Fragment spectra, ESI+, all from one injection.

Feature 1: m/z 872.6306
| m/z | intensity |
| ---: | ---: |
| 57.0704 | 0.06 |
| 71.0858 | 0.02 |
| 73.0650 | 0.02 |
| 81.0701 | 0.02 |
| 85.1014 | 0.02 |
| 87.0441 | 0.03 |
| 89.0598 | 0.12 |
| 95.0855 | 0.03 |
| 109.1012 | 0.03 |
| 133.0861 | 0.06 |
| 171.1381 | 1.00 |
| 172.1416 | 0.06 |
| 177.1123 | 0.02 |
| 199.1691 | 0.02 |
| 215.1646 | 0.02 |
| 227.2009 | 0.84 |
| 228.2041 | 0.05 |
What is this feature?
Likely CCCCCCCCCCCC(=O)OCCOCCOCCOCCOCCOCCOCCOCCOCCOCCOCCOCCOC(=O)CCCCCCC or a close isomer (C44H86O15, [M+NH4]+). (p = 0.74). Elutes at 524 s.
Peak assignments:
  227.2009 = C14H27O2+
  171.1381 = C10H19O2+
  89.0598 = C4H9O2+
  57.0704 = C4H9+
Chance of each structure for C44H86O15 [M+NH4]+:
  CCCCCCCCCCCC(=O)OCCOCCOCCOCCOCCOCCOCCOCCOCCOCCOCCOCCOC(=O)CCCCCCC (0.74)
  CCCCCCCCCCCC(=O)OCCOCCOCCOCCOCCOCCOCCOCCOCCOCCOCCOCCOC(=O)C(CC)CCCC (0.03)
  other (0.23)

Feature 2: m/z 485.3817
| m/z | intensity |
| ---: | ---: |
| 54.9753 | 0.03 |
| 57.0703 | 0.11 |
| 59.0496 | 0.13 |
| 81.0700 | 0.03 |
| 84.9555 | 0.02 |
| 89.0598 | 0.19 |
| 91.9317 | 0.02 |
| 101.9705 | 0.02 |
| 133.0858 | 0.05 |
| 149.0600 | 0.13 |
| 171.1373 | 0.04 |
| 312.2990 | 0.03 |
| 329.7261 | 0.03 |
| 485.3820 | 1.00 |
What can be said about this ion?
Low-mass fragments fit 89.0598 C4H9O2+, 81.0700 C6H9+, 59.0496 C3H7O+, 57.0703 C4H9+. Commonly read as 89.0598 (polyethylene glycol unit), though other structures fit. Tentative formulas, best first: C28H53O6+ (61% of fragment height); C26H54NaO6+ (61% of fragment height). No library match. Elutes at 521 s.

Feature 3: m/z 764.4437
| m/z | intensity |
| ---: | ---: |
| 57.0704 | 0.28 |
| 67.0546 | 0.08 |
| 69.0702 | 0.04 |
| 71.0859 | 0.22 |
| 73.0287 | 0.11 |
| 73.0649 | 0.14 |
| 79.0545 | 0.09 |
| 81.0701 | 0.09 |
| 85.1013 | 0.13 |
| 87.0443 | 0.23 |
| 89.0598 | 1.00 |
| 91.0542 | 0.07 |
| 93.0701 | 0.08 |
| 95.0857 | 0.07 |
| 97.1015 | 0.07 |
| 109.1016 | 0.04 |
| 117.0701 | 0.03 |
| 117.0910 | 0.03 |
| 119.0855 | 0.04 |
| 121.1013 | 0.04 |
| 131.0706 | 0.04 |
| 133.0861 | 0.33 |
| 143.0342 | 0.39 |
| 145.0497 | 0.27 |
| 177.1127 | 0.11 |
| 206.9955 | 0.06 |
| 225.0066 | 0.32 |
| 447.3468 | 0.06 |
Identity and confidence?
Low-mass fragments fit 145.0497 C6H9O4+, 143.0342 C6H7O4+, 97.1015 C7H13+, 95.0857 C7H11+, 93.0701 C7H9+, 91.0542 C7H7+, 89.0598 C4H9O2+, 87.0443 C4H7O2+, 85.1013 C6H13+, 81.0701 C6H9+, 79.0545 C6H7+, 73.0649 C4H9O+, 73.0287 C3H5O2+, 71.0859 C5H11+, 67.0546 C5H7+, 57.0704 C4H9+. Commonly read as 89.0598 (polyethylene glycol unit), though other structures fit. Formula: undetermined. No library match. Elutes at 450 s.

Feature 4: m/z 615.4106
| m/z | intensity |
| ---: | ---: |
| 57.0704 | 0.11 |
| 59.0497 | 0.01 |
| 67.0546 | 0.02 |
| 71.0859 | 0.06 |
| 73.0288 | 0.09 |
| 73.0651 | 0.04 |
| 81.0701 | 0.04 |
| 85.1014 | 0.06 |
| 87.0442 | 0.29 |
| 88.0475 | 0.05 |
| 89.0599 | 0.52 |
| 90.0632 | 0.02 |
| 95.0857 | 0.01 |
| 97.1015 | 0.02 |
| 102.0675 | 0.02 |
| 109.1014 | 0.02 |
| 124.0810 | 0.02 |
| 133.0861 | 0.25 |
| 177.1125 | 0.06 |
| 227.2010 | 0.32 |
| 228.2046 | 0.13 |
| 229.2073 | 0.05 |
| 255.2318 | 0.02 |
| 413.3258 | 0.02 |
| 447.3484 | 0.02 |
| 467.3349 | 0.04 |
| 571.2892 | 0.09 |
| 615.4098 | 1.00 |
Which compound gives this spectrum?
Tentative composition C31H60NaO10+. (p = 0.78). Elutes at 440 s.
Peak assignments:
  615.4098 = C31H60NaO10+ precursor
  467.3349 = C25H48NaO6+ loss of C6H12O4
  447.3484 = C28H47O4+ loss of C3H13NaO6
  227.2010 = C14H27O2+
  89.0599 = C4H9O2+
  87.0442 = C4H7O2+
  85.1014 = C6H13+
  81.0701 = C6H9+
  73.0651 = C4H9O+
  73.0288 = C3H5O2+
  71.0859 = C5H11+
  57.0704 = C4H9+

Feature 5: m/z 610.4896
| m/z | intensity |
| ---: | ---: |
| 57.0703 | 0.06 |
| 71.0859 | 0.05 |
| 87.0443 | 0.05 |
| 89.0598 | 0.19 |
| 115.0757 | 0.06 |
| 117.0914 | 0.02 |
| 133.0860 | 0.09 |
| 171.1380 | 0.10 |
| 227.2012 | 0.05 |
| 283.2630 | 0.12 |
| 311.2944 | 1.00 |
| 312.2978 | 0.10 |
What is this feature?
Tentatively CCCCCCCCCCCCCCCCCC(=O)OCCOCCOCCOCCOCCOCCOCCO or a related isomer (C32H64O9, [M+NH4]+). (p = 0.67). Elutes at 534 s.
Peak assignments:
  311.2944 = C20H39O2+
  283.2630 = C18H35O2+
  227.2012 = C14H27O2+
  171.1380 = C10H19O2+
  115.0757 = C6H11O2+
  87.0443 = C4H7O2+
  71.0859 = C5H11+
  57.0703 = C4H9+
Chance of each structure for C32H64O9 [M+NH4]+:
  CCCCCCCCCCCCCCCCCC(=O)OCCOCCOCCOCCOCCOCCOCCO (0.67)
  other (0.33)

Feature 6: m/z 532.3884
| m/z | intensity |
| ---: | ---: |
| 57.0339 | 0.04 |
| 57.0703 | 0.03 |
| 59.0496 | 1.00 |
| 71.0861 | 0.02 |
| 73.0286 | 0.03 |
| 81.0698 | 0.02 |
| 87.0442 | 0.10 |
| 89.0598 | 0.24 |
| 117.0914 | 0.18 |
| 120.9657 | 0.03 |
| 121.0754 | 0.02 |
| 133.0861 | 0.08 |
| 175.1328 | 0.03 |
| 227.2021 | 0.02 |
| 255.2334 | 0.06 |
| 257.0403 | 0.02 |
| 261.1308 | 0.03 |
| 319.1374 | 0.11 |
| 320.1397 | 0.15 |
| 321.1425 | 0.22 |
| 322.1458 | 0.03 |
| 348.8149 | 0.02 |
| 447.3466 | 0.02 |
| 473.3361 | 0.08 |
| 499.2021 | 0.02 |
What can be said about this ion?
Low-mass fragments fit 117.0914 C6H13O2+, 89.0598 C4H9O2+, 87.0442 C4H7O2+, 59.0496 C3H7O+. Commonly read as 89.0598 (polyethylene glycol unit), though other structures fit. Formula: undetermined. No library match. Elutes at 450 s.

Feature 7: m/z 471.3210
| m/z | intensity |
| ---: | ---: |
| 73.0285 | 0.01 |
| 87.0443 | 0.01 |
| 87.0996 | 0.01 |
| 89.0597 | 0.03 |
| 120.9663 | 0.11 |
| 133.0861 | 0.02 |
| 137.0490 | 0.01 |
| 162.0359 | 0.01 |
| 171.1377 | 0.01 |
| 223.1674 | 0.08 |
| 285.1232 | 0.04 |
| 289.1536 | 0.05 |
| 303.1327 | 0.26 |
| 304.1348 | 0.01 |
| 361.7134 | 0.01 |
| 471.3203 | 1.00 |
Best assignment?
Low-mass fragments fit 89.0597 C4H9O2+, 87.0443 C4H7O2+. Formula: undetermined. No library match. Elutes at 497 s.

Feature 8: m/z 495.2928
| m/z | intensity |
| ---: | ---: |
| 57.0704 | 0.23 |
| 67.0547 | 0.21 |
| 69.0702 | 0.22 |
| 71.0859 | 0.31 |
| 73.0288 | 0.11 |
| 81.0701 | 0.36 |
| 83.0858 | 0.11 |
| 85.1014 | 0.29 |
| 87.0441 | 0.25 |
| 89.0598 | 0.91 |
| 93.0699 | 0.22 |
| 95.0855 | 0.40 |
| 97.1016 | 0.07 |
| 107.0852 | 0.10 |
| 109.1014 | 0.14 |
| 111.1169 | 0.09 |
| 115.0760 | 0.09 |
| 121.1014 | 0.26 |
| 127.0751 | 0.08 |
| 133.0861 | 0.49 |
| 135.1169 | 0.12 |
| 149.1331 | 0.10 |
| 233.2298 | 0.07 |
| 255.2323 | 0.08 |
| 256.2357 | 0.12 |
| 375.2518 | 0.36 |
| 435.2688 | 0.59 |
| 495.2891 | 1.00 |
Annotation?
Low-mass fragments fit 149.1331 C11H17+, 135.1169 C10H15+, 121.1014 C9H13+, 115.0760 C6H11O2+, 111.1169 C8H15+, 109.1014 C8H13+, 107.0852 C8H11+, 97.1016 C7H13+, 95.0855 C7H11+, 93.0699 C7H9+, 89.0598 C4H9O2+, 87.0441 C4H7O2+, 85.1014 C6H13+, 83.0858 C6H11+, 81.0701 C6H9+, 73.0288 C3H5O2+, 71.0859 C5H11+, 69.0702 C5H9+, 67.0547 C5H7+, 57.0704 C4H9+. Commonly read as 89.0598 (polyethylene glycol unit), though other structures fit. Formula: undetermined. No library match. Elutes at 455 s.

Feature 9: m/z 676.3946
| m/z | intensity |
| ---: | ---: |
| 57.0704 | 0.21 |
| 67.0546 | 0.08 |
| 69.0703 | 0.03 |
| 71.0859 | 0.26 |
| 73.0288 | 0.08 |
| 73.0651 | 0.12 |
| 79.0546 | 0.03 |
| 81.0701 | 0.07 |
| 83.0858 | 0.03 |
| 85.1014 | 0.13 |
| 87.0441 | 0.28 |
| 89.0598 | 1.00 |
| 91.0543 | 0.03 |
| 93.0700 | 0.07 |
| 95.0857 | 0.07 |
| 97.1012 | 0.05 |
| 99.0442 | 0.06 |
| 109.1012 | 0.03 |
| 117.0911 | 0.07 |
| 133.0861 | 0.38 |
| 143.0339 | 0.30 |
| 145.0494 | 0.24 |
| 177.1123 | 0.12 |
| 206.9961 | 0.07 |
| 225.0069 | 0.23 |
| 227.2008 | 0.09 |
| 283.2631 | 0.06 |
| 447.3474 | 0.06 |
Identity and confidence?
Low-mass fragments fit 117.0911 C6H13O2+, 99.0442 C5H7O2+, 97.1012 C7H13+, 95.0857 C7H11+, 93.0700 C7H9+, 89.0598 C4H9O2+, 87.0441 C4H7O2+, 85.1014 C6H13+, 81.0701 C6H9+, 73.0651 C4H9O+, 73.0288 C3H5O2+, 71.0859 C5H11+, 67.0546 C5H7+, 57.0704 C4H9+. Commonly read as 89.0598 (polyethylene glycol unit), though other structures fit. Formula: undetermined. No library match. Elutes at 447 s.

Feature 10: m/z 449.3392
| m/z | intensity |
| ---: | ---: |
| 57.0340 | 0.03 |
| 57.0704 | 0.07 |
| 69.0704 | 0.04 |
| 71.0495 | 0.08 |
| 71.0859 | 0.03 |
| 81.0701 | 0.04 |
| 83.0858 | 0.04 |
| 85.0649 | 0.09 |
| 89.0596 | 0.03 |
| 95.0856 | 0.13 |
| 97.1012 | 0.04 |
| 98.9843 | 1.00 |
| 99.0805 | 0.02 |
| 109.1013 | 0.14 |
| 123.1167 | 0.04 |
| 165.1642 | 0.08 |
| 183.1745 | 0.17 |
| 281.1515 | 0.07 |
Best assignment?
Tentative composition C29H46NaO2+. Another ion of the same compound would help confirm this. (p = 0.81). Elutes at 494 s.
Peak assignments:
  281.1515 = C17H22NaO2+ loss of C12H24
  183.1745 = C12H23O+
  165.1642 = C12H21+
  109.1013 = C8H13+
  97.1012 = C7H13+
  95.0856 = C7H11+
  85.0649 = C5H9O+
  83.0858 = C6H11+
  81.0701 = C6H9+
  71.0495 = C4H7O+
  69.0704 = C5H9+
  57.0704 = C4H9+

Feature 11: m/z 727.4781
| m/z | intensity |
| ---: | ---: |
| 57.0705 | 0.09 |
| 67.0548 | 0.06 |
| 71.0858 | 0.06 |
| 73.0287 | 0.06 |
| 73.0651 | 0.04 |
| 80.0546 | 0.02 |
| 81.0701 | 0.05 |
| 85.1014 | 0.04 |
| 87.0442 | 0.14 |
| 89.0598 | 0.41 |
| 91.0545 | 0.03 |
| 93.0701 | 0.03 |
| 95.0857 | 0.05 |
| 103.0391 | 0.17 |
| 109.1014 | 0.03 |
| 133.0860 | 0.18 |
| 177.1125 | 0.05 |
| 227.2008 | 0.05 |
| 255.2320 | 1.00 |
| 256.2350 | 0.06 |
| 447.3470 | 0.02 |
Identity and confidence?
Tentative formulas, best first: C43H67O9+ (96% of fragment height). The first would be C43H66O9 as [M+H]+. If C43H67O9+: assigned ions: 255.2320 C16H31O2+, 227.2008 C14H27O2+, 103.0391 C4H7O3+, 95.0857 C7H11+, 87.0442 C4H7O2+, 81.0701 C6H9+, 73.0651 C4H9O+, 73.0287 C3H5O2+, 71.0858 C5H11+, 67.0548 C5H7+, 57.0705 C4H9+. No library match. Elutes at 445 s.

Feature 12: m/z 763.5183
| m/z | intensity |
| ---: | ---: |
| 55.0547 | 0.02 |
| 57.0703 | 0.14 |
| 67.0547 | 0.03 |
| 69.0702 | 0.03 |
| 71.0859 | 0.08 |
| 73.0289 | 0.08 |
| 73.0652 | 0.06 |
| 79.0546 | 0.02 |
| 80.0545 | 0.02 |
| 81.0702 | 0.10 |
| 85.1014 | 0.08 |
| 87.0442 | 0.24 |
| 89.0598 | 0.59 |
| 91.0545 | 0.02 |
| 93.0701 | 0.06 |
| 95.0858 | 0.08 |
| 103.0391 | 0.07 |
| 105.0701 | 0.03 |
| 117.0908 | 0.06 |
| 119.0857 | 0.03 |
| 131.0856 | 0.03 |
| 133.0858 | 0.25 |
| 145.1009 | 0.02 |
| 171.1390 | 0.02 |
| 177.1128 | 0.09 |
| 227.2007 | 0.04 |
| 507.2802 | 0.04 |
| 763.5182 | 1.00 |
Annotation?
Tentatively CCCCCCCCCCCCCCCC(=O)OCCOCCOCCOCCOCCOCCOCCOCCOCCOCCOCCO or a related isomer (C38H76O13, [M+Na]+). Another ion of the same compound would help confirm this. (p = 0.61). Elutes at 483 s.
Peak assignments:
  763.5182 = C38H76NaO13+ precursor
  507.2802 = C22H44NaO11+
  227.2007 = C14H27O2+
  145.1009 = C11H13+
  131.0856 = C10H11+
  119.0857 = C9H11+
  117.0908 = C6H13O2+
  105.0701 = C8H9+
  103.0391 = C4H7O3+
  95.0858 = C7H11+
  93.0701 = C7H9+
  91.0545 = C7H7+
  89.0598 = C4H9O2+
  87.0442 = C4H7O2+
  85.1014 = C6H13+
  81.0702 = C6H9+
  79.0546 = C6H7+
  73.0652 = C4H9O+
  73.0289 = C3H5O2+
  71.0859 = C5H11+
  69.0702 = C5H9+
  67.0547 = C5H7+
  57.0703 = C4H9+

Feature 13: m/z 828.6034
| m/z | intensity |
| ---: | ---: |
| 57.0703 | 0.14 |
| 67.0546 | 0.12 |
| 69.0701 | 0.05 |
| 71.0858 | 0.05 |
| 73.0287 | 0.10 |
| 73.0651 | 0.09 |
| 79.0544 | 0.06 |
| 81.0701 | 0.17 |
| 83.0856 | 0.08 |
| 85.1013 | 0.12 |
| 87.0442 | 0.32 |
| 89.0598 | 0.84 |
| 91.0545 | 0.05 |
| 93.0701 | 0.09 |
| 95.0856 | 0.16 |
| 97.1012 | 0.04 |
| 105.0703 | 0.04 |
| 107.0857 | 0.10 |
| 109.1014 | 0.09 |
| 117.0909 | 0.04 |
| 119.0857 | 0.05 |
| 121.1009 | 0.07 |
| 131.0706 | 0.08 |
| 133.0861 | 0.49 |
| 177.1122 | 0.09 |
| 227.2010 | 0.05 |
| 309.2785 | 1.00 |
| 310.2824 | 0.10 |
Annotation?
Likely formula C42H82O14 ([M+NH4]+, ion C42H86NO14+). (p = 0.76). Elutes at 499 s.
Peak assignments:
  309.2785 = C20H37O2+
  227.2010 = C14H27O2+
  131.0706 = C6H11O3+
  121.1009 = C9H13+
  119.0857 = C9H11+
  117.0909 = C6H13O2+
  109.1014 = C8H13+
  107.0857 = C8H11+
  105.0703 = C8H9+
  97.1012 = C7H13+
  95.0856 = C7H11+
  93.0701 = C7H9+
  91.0545 = C7H7+
  89.0598 = C4H9O2+
  87.0442 = C4H7O2+
  85.1013 = C6H13+
  83.0856 = C6H11+
  81.0701 = C6H9+
  79.0544 = C6H7+
  73.0651 = C4H9O+
  73.0287 = C3H5O2+
  71.0858 = C5H11+
  69.0701 = C5H9+
  67.0546 = C5H7+
  57.0703 = C4H9+
Chance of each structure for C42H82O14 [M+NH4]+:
  CCCCCCCCC=CCCCCCCCC(=O)OCCOCCOCCOCCOCCOCCOCCOCCOCCOCCOCCOCCO (0.30)
  CCCCCCCCC=CCCCCCCCC(=O)C(O)COCCOCCOCCOCCOCCOCCOCCOCCOCCOCCOCCO (0.10)
  other (0.60)

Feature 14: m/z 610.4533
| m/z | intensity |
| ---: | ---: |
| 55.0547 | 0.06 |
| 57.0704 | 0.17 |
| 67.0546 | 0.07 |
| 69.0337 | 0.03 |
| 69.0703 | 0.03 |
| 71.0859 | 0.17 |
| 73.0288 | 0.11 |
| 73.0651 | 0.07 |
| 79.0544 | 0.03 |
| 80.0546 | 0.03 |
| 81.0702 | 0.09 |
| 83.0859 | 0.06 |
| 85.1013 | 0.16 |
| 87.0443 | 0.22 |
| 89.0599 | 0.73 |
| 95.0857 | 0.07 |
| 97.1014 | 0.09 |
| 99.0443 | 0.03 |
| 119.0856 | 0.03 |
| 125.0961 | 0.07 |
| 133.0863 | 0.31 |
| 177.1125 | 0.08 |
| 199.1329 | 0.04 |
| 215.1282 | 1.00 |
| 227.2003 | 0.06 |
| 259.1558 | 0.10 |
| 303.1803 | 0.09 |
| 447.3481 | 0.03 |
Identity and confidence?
Tentative composition C31H64NO10+. Another ion of the same compound would help confirm this. (p = 0.76). Elutes at 441 s.
Peak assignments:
  303.1803 = C15H27O6+
  227.2003 = C14H27O2+
  215.1282 = C11H19O4+
  125.0961 = C8H13O+
  97.1014 = C7H13+
  95.0857 = C7H11+
  89.0599 = C4H9O2+
  87.0443 = C4H7O2+
  85.1013 = C6H13+
  83.0859 = C6H11+
  81.0702 = C6H9+
  73.0651 = C4H9O+
  73.0288 = C3H5O2+
  71.0859 = C5H11+
  67.0546 = C5H7+
  57.0704 = C4H9+
  55.0547 = C4H7+

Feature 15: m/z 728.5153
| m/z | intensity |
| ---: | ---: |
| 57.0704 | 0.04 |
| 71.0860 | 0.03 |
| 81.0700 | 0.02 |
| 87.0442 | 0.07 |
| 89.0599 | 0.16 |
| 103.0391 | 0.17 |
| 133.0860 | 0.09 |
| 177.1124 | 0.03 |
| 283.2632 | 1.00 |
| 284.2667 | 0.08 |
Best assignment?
Tentatively CCCCCCCCCCCCCCCC(=O)OCCOCCOCCOCCOCCOCCOCCOCCOCCOCC(=O)O or a related isomer (C36H70O13, [M+NH4]+). Likely class: Carboxylic acids and derivatives. (p = 0.68). Elutes at 487 s.
Peak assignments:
  283.2632 = C18H35O2+
  103.0391 = C4H7O3+
  89.0599 = C4H9O2+
  87.0442 = C4H7O2+
  57.0704 = C4H9+
Chance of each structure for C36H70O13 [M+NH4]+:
  CCCCCCCCCCCCCCCC(=O)OCCOCCOCCOCCOCCOCCOCCOCCOCCOCC(=O)O (0.68)
  other (0.32)

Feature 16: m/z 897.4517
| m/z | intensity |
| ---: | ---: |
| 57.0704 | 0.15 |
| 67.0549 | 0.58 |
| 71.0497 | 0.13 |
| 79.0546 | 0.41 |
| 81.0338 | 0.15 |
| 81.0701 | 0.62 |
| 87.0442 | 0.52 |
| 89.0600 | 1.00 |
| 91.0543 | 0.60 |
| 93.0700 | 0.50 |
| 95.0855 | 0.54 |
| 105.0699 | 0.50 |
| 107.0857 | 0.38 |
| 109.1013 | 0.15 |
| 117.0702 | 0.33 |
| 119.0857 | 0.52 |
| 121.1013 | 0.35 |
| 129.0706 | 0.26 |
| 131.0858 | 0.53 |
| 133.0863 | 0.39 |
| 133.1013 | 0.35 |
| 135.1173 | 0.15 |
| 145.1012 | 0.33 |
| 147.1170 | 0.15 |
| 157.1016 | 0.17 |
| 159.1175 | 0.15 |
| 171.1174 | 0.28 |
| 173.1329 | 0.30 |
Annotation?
Low-mass fragments fit 173.1329 C13H17+, 171.1174 C13H15+, 159.1175 C12H15+, 157.1016 C12H13+, 147.1170 C11H15+, 145.1012 C11H13+, 135.1173 C10H15+, 131.0858 C10H11+, 129.0706 C10H9+, 121.1013 C9H13+, 119.0857 C9H11+, 117.0702 C9H9+, 109.1013 C8H13+, 107.0857 C8H11+, 105.0699 C8H9+, 95.0855 C7H11+, 93.0700 C7H9+, 91.0543 C7H7+, 89.0600 C4H9O2+, 87.0442 C4H7O2+, 81.0701 C6H9+, 81.0338 C5H5O+, 79.0546 C6H7+, 71.0497 C4H7O+, 67.0549 C5H7+, 57.0704 C4H9+. Commonly read as 91.0543 (benzyl or tropylium), 89.0600 (polyethylene glycol unit), though other structures fit. Formula: undetermined. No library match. Elutes at 426 s.

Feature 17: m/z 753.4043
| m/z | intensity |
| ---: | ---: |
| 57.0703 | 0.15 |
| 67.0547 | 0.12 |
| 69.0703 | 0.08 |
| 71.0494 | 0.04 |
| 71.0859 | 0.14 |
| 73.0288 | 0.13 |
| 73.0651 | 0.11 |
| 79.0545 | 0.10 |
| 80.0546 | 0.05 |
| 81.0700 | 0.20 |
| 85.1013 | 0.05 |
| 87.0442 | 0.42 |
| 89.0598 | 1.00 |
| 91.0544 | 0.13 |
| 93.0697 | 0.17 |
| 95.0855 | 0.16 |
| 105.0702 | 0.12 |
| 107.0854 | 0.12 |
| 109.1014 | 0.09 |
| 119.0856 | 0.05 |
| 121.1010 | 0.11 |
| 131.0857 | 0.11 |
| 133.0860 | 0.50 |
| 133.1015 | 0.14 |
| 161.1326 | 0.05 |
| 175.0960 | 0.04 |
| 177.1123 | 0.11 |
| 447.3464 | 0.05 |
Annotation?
Tentative formulas, best first: C39H61O14+ (100% of fragment height). The first would be C39H60O14 as [M+H]+. If C39H61O14+: assigned ions: 447.3464 C28H47O4+, 175.0960 C8H15O4+, 161.1326 C12H17+, 131.0857 C10H11+, 121.1010 C9H13+, 119.0856 C9H11+, 109.1014 C8H13+, 107.0854 C8H11+, 105.0702 C8H9+, 95.0855 C7H11+, 93.0697 C7H9+, 91.0544 C7H7+, 89.0598 C4H9O2+, 87.0442 C4H7O2+, 85.1013 C6H13+, 81.0700 C6H9+, 79.0545 C6H7+, 73.0651 C4H9O+, 73.0288 C3H5O2+, 71.0859 C5H11+, 71.0494 C4H7O+, 69.0703 C5H9+, 67.0547 C5H7+, 57.0703 C4H9+. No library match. Elutes at 448 s.

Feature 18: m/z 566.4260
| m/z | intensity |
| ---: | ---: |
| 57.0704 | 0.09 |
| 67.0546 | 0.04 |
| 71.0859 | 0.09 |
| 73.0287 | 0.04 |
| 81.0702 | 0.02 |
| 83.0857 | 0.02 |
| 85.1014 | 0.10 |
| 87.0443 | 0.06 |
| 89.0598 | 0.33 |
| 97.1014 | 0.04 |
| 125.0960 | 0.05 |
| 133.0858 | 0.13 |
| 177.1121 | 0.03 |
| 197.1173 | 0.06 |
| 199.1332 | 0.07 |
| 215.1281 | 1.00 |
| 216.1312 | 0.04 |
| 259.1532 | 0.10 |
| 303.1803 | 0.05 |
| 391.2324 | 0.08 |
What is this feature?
Tentative composition C29H60NO9+. Another ion of the same compound would help confirm this. (p = 0.76). Elutes at 443 s.
Peak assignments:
  303.1803 = C15H27O6+
  215.1281 = C11H19O4+
  199.1332 = C11H19O3+
  197.1173 = C11H17O3+
  125.0960 = C8H13O+
  97.1014 = C7H13+
  89.0598 = C4H9O2+
  87.0443 = C4H7O2+
  85.1014 = C6H13+
  73.0287 = C3H5O2+
  71.0859 = C5H11+
  67.0546 = C5H7+
  57.0704 = C4H9+

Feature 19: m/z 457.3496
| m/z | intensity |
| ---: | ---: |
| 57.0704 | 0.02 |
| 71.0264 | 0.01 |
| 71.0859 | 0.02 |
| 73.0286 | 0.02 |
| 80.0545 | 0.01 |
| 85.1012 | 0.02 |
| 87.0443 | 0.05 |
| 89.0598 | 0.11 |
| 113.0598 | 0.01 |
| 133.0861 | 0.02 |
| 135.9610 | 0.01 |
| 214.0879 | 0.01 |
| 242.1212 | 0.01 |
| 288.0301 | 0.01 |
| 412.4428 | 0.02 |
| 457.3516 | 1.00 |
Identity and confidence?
Likely formula C24H50O6 ([M+Na]+, ion C24H50NaO6+). Likely class: Organooxygen compounds. Another ion of the same compound would help confirm this. (p = 0.89). Elutes at 454 s.
Peak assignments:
  457.3516 = C24H50NaO6+ precursor
  113.0598 = C6H9O2+
  87.0443 = C4H7O2+
  85.1012 = C6H13+
  73.0286 = C3H5O2+
  71.0859 = C5H11+
  57.0704 = C4H9+

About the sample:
Source: Homo sapiens
Acquired on: Q Exactive
Preparation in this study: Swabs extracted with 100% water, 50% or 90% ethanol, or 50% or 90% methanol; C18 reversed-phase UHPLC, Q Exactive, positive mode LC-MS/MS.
Swab type: S1
Extract: 50% methanol
Material: feces
Method: C18 RP-UHPLC Q Exactive positive
Data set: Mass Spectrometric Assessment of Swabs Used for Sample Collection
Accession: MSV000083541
